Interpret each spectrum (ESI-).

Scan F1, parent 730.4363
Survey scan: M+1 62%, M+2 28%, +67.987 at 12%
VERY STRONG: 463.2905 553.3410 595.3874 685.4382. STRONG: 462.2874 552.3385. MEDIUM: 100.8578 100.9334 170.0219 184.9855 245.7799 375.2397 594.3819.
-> Candidate ion formulas, none certain: C37H64NO13-, score 0.21. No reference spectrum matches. Observed at 498 s. Collision energy 35.

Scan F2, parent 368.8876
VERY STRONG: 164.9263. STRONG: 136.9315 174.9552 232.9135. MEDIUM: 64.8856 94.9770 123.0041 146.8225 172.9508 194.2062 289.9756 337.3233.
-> Likely inorganic or metal-containing ion. (p = 0.80) The spectrum may be mixed. Observed at 499 s. Collision energy 35.

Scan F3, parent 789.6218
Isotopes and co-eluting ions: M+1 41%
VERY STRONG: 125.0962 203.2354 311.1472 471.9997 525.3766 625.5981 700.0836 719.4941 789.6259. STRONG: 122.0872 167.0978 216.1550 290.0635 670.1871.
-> Ion formula C48H85O8-; adduct and structure open. This scan alone may not settle the call. Some main peaks are unassigned, so the spectrum may be mixed. Observed at 499 s. Collision energy 35.

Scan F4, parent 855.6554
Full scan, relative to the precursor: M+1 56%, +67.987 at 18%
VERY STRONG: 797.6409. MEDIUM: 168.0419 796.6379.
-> Best ion formula, uncertain: C48H92N2O8P-. This scan alone may not settle the call. (p = 0.83). Observed at 500 s. Collision energy 35.
Assigned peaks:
797.6409 = C47H90O7P-
168.0419 = C4H11NO4P-

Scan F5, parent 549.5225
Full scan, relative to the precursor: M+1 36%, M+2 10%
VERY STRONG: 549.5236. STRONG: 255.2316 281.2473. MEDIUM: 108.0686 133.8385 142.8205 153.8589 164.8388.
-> Likely formula C36H70O3 ([M-H]-, ion C36H69O3-). This scan alone may not settle the call. (p = 0.91). Observed at 500 s. Collision energy 35.
Assigned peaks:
549.5236 = C36H69O3- (precursor)
281.2473 = C18H33O2-
255.2316 = C16H31O2-
Structure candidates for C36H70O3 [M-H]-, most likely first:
18-hydroxyoctadecyl (Z)-octadec-9-enoate, CCCCCCCCC=CCCCCCCCC(=O)OCCCCCCCCCCCCCCCCCCO (0.07)
[(Z,12R)-12-hydroxyoctadec-9-enyl] octadecanoate, CCCCCCCCCCCCCCCCCC(=O)OCCCCCCCCC=CCC(O)CCCCCC (0.07)
hexadecanoyl icosanoate, CCCCCCCCCCCCCCCCCCCC(=O)OC(=O)CCCCCCCCCCCCCCC (0.05)
octadecanoyl octadecanoate, CCCCCCCCCCCCCCCCCC(=O)OC(=O)CCCCCCCCCCCCCCCCC (0.03)
other (0.78)

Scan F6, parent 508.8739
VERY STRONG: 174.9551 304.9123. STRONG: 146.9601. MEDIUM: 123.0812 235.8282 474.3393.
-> Likely inorganic or metal-containing ion. (p = 0.80) The spectrum may be mixed. Observed at 500 s. Collision energy 35.

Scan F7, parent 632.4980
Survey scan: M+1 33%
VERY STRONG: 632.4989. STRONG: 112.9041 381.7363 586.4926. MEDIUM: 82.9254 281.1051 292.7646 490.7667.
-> Best ion formula, uncertain: C36H71ClNO5-. This ion alone may not settle the call. Observed at 500 s. Collision energy 35.

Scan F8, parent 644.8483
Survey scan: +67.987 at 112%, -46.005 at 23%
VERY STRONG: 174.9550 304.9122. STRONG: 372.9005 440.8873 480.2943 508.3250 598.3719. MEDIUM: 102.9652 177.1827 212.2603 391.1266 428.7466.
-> Likely inorganic or metal-containing ion. (p = 0.80). Observed at 501 s. Collision energy 35.

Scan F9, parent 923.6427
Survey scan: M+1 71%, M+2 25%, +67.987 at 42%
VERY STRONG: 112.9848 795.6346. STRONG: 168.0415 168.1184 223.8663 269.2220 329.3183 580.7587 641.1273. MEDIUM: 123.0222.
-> Best ion formula, uncertain: C49H93N2NaO10P-. This ion alone may not settle the call. (p = 0.73). Observed at 501 s. Collision energy 35.
Assigned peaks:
112.9848 = C2H2NaO4-

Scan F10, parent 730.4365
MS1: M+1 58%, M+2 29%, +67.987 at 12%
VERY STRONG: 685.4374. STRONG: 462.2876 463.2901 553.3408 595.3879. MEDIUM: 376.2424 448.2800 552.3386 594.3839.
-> Candidate ion formulas, none certain: C37H64NO13-, score 0.23. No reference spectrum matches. Observed at 502 s. Collision energy 35.

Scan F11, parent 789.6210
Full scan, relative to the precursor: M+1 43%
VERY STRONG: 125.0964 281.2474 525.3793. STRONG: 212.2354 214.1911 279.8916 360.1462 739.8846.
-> Best ion formula, uncertain: C48H85O8-. Observed at 502 s. Collision energy 35.
Assigned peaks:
525.3793 = C30H53O7-
281.2474 = C18H33O2-
125.0964 = C8H13O-

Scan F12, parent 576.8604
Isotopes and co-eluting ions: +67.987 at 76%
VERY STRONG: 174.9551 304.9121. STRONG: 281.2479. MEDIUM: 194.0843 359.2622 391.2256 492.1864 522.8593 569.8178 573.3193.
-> Likely inorganic or metal-containing ion. (p = 0.80). Observed at 502 s. Collision energy 35.

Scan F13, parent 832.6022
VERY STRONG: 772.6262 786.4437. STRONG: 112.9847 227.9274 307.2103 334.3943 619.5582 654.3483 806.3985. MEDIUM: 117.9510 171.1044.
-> Ion formula C45H87NO10P-; adduct and structure open. This scan alone may not settle the call. Some main peaks are unassigned, so the spectrum may be mixed. The spectrum may be mixed. Observed at 503 s. Collision energy 35.

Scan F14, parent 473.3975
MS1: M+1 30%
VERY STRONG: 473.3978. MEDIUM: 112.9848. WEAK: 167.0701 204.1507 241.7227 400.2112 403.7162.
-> Best ion formula, uncertain: C31H53O3-. This scan alone may not settle the call. Observed at 503 s. Collision energy 35.

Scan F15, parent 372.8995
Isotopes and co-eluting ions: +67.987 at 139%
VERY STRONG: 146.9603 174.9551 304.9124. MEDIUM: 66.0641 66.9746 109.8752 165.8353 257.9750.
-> Likely inorganic or metal-containing ion. (p = 0.80). Observed at 504 s. Collision energy 35.

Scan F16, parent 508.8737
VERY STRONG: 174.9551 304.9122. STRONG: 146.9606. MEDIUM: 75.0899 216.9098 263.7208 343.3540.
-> Likely inorganic or metal-containing ion. (p = 0.80) The spectrum may be mixed. Observed at 504 s. Collision energy 35.

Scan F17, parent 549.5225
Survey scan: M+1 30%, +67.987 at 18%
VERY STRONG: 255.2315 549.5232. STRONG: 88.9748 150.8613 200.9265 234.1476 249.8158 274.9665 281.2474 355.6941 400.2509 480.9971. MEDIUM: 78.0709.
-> Ion formula C36H69O3-; adduct and structure open. This scan alone may not settle the call. Observed at 504 s. Collision energy 35.

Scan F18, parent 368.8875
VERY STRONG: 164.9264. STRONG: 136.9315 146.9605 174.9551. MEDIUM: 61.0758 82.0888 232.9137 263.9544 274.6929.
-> Likely inorganic or metal-containing ion. (p = 0.80) The spectrum may be mixed. Observed at 504 s. Collision energy 35.

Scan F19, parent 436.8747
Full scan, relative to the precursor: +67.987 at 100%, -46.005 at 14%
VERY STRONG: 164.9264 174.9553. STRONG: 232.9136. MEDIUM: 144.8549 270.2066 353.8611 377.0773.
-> Likely inorganic or metal-containing ion. (p = 0.80). Observed at 504 s. Collision energy 35.

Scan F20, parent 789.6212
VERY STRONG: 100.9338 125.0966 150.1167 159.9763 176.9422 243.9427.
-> Ion formula C48H85O8-; adduct and structure open. This scan alone may not settle the call. Some main peaks are unassigned, so the spectrum may be mixed. The spectrum may be mixed. Observed at 505 s. Collision energy 35.

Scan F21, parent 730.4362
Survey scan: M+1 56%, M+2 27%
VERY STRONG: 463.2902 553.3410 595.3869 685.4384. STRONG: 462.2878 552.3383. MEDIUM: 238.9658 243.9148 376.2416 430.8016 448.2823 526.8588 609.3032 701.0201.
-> Candidate ion formulas, none certain: C37H64NO13-, score 0.21. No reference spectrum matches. Observed at 506 s. Collision energy 35.

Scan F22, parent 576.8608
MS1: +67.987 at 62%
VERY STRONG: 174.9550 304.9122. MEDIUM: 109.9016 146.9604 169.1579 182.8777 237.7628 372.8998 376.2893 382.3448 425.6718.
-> Likely inorganic or metal-containing ion. (p = 0.80). Observed at 507 s. Collision energy 35.

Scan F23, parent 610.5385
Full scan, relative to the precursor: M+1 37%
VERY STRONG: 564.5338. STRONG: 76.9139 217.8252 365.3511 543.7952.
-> Best ion formula, uncertain: C37H72NO5-. (p = 0.74). Observed at 507 s. Collision energy 35.
Assigned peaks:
564.5338 = C36H70NO3-

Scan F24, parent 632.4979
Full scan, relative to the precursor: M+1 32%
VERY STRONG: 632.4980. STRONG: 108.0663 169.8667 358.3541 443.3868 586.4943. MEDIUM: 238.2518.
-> Best ion formula, uncertain: C36H71ClNO5-. This ion alone may not settle the call. (p = 0.52). Observed at 507 s. Collision energy 35.
Assigned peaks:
632.4980 = C36H71ClNO5- (precursor)
586.4943 = C35H69ClNO3-
238.2518 = C16H32N-
108.0663 = C3H10NO3-

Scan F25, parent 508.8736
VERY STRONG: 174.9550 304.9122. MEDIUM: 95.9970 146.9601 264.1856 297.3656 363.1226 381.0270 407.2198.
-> Likely inorganic or metal-containing ion. (p = 0.80) The spectrum may be mixed. Observed at 507 s. Collision energy 35.

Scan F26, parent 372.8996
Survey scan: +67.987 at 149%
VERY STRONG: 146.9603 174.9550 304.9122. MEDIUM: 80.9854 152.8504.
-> Likely inorganic or metal-containing ion. (p = 0.80). Observed at 508 s. Collision energy 35.

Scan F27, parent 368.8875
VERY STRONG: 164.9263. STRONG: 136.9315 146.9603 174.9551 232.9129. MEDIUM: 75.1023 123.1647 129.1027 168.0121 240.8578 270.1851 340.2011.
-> Likely inorganic or metal-containing ion. (p = 0.80) The spectrum may be mixed. Observed at 509 s. Collision energy 35.

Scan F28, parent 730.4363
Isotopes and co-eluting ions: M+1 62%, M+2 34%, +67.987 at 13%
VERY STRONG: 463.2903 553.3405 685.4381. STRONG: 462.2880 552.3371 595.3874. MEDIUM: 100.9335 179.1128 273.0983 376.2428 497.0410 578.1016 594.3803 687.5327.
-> Candidate ion formulas, none certain: C37H64NO13-, score 0.48. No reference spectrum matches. Observed at 510 s. Collision energy 35.

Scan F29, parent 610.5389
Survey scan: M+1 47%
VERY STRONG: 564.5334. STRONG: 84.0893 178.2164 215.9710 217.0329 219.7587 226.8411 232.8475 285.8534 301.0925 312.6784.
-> Best ion formula, uncertain: C37H72NO5-. Some main peaks are unassigned, so the spectrum may be mixed. Observed at 510 s. Collision energy 35.

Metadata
Organism: Homo sapiens
Instrument: Obitrap ID-X Tribrid
Material: tibial bone
Method: HILIC, negative ESI, metabolomics
Decomposition stage: Skeletonised
Clinical group: deceased body donor
Time: 834 days post-mortem
Dataset: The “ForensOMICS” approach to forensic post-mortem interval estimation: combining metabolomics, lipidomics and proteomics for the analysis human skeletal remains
